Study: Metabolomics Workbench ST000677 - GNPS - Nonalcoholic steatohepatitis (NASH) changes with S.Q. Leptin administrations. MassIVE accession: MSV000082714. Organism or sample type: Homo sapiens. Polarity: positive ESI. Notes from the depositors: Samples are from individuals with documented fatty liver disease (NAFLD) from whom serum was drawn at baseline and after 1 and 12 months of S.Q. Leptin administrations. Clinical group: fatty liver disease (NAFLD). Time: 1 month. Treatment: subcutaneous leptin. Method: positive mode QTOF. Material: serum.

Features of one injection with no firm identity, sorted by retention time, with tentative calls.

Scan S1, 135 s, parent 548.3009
'119.0854' '432' = C9H11+;
'133.0643' '103' = C9H9O+;
'235.1470' '34';
'243.1013' '22';
'263.1273' '170' = C15H19O4+;
'307.1185' '66' = C16H19O6+;
'397.2003' '186' = C24H29O5+;
'411.1794' '106' = C24H27O6+;
'531.2730' '1000' = C33H39O6+ (loss of NH3);
'548.3007' '332' = precursor
Assignment: Likely formula C33H38O6 ([M+NH4]+, ion C33H42NO6+).

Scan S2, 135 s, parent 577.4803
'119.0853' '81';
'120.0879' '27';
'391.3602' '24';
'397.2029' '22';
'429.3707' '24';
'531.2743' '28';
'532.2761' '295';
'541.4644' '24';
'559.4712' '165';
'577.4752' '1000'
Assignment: Mass differences fit H2O to 559.4712. Fragments with one fitting formula: 119.0853 C9H11+.

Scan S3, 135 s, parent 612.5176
'279.2304' '117' = C18H31O2+;
'295.1933' '74';
'391.3560' '137' = C26H47O2+;
'405.3720' '108' = C27H49O2+;
'435.3467' '127';
'552.4326' '96';
'559.4684' '546';
'577.4808' '1000' = C36H65O5+ (loss of H2O + NH3);
'595.4902' '752' = C36H67O6+ (loss of NH3);
'612.5176' '291' = precursor
Assignment: Likely formula C36H66O6 ([M+NH4]+, ion C36H70NO6+).

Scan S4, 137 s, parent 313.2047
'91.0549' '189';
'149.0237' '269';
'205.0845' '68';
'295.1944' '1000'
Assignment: Mass differences fit H2O to 295.1944. Fragments with one fitting formula: 91.0549 C7H7+.

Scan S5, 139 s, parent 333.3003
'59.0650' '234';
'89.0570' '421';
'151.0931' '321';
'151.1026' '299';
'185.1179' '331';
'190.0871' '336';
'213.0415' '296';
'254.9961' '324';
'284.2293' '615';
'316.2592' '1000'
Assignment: Tentative composition C19H41O4+. This scan alone may not settle the call.

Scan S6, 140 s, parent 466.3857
'235.1443' '62';
'331.1457' '60';
'332.1487' '122';
'395.3289' '107' = C28H43O+ (loss of H9NO3);
'403.3558' '437' = C27H47O2+ (loss of CH5NO2);
'413.3435' '505' = C28H45O2+ (loss of 2 H2O + NH3);
'431.3506' '605' = C28H47O3+ (loss of H2O + NH3);
'431.3740' '120' = C28H49NO2+•;
'449.3628' '1000' = C28H49O4+ (loss of NH3);
'466.3806' '498'
Assignment: Tentatively the lipid FA 28:4;O2 (C28H48O4, [M+NH4]+).

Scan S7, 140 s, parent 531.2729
'119.0856' '364' = C9H11+;
'133.0641' '71' = C9H9O+;
'235.1451' '31';
'243.1006' '16' = C15H15O3+;
'263.1289' '55' = C15H19O4+;
'279.1211' '16' = C15H19O5+;
'307.1159' '41' = C16H19O6+;
'397.1986' '89' = C24H29O5+;
'411.1829' '71' = C24H27O6+;
'531.2744' '1000' = precursor
Assignment: Tentative composition C33H39O6+. Another ion of the same compound would help confirm this.

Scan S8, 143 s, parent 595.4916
'279.2308' '58' = C18H31O2+;
'317.1123' '104';
'391.3575' '135' = C26H47O2+;
'405.3730' '108' = C27H49O2+;
'435.3457' '161' = C27H47O4+;
'559.4706' '476' = C36H63O4+ (loss of 2 H2O);
'560.4736' '191';
'577.4820' '1000' = C36H65O5+ (loss of H2O);
'578.4846' '95';
'595.4908' '814' = precursor
Assignment: Likely formula C36H66O6 ([M+H]+, ion C36H67O6+).

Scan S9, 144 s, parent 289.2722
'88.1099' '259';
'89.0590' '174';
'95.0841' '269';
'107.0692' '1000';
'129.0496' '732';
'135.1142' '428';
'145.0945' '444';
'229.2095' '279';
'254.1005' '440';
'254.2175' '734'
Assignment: Tentative composition C17H37O3+. This scan alone may not settle the call.

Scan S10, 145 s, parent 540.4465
'89.0598' '53';
'133.0853' '121';
'177.1109' '63';
'221.1372' '17';
'239.1480' '16';
'283.1738' '21' = C12H27O7+;
'327.2009' '494' = C14H31O8+;
'505.4263' '16';
'523.4196' '128' = C28H59O8+ (loss of NH3);
'540.4463' '1000' = precursor
Assignment: Likely formula C28H58O8 ([M+NH4]+, ion C28H62NO8+).
Possible structures for C28H58O8 [M+NH4]+ (probability): 0.26 CCCCCCCCCCCCCCOCCOCCOCCOCCOCCOCCOCCO; 0.06 CCCCCCCCCCCCC(C)OCCOCCOCCOCCOCCOCCOCCO (in silico); 0.68 something else

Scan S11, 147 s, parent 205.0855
'84.9976' '24';
'93.0318' '24';
'121.0269' '103';
'145.0023' '45';
'149.0237' '1000' = C8H5O3+ (loss of C4H8);
'187.1195' '21';
'187.9898' '21';
'205.0873' '113' = precursor
Assignment: [M+H-H2O]+ of C12H14O4; probably Monobutyl phthalate, CCCCOC(=O)c1ccccc1C(=O)O or a near isomer. Class: Benzene and substituted derivatives.
Possible structures for C12H14O4 [M+H-H2O]+ (probability): 0.38 Monobutyl phthalate, CCCCOC(=O)c1ccccc1C(=O)O; 0.62 something else

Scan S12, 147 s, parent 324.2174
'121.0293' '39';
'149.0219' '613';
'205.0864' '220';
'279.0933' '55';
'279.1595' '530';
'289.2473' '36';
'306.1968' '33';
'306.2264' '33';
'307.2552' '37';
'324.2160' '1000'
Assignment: The ion is C18H30NO4+. This scan alone may not settle the call.

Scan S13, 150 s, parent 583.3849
'184.0726' '35';
'219.1747' '1000' = C15H23O+;
'507.3666' '25';
'524.3692' '71';
'525.3749' '465';
'583.3870' '593' = precursor
Assignment: Tentative composition C33H51N4O5+.
Possible structures for C33H47N3O5 [M+NH4]+ (probability): 0.46 CC(C)(C)c1cc(Cn2c(=O)[nH]c(=O)n(Cc3cc(C(C)(C)C)c(O)c(C(C)(C)C)c3)c2=O)cc(C(C)(C)C)c1O; 0.54 something else

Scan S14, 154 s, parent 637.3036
'337.0236' '48' = C11H15O8P2+;
'393.0869' '55' = C15H23O8P2+;
'469.1176' '33' = C21H27O8P2+;
'525.1802' '172' = C25H35O8P2+;
'581.2425' '541' = C29H43O8P2+ (loss of C4H8);
'637.3049' '1000' = precursor
Assignment: Tentative composition C33H51O8P2+. Another ion of the same compound would help confirm this.

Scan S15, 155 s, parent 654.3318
'337.0240' '31';
'393.0862' '42' = C15H23O8P2+;
'469.1175' '29';
'525.1793' '108' = C25H35O8P2+;
'581.2416' '263' = C29H43O8P2+ (loss of C4H11N);
'637.3042' '1000' = C33H51O8P2+ (loss of NH3);
'654.3311' '120' = precursor
Assignment: [M+NH4]+ of C33H50O8P2; best candidate, uncertain: CC(C)(C)c1ccc(OP2(=O)OCC3(CO2)COP(=O)(Oc2ccc(C(C)(C)C)cc2C(C)(C)C)OC3)c(C(C)(C)C)c1.
Possible structures for C33H50O8P2 [M+NH4]+ (probability): 0.63 CC(C)(C)c1ccc(OP2(=O)OCC3(CO2)COP(=O)(Oc2ccc(C(C)(C)C)cc2C(C)(C)C)OC3)c(C(C)(C)C)c1; 0.37 something else
